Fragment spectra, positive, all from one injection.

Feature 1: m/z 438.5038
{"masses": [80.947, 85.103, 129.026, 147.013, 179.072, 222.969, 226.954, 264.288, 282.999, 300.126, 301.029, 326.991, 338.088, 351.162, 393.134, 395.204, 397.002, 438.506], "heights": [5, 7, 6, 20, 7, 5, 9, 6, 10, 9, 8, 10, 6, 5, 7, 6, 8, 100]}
Ion formula probably C30H64N+. RT = 621 s

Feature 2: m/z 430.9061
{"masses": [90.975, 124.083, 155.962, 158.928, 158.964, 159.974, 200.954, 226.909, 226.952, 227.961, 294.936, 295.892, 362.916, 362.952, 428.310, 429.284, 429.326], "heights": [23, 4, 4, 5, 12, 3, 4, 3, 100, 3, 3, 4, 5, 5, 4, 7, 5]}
Likely inorganic or metal-containing ion. Estimated probability 0.80. RT = 621 s

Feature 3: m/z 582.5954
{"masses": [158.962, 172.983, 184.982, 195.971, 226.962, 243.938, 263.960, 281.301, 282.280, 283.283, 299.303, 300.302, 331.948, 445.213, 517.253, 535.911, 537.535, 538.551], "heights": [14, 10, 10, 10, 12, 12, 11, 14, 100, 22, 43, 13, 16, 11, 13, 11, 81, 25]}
Ion formula probably C36H76N3O2+. A better scan would help confirm this. RT = 624 s

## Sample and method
Source: Homo sapiens
Mass spectrometer: impact
Preparation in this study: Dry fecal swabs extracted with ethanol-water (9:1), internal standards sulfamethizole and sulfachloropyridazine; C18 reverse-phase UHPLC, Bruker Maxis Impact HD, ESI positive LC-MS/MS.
Sample: method: C18 reverse phase, ESI positive, Maxis Impact HD; time: day 24; extract: ethanol-water (9:1); clinical group: healthy; material: feces
Data set: Malawi Legume Study
Tags: Stool, metabolomics
Repository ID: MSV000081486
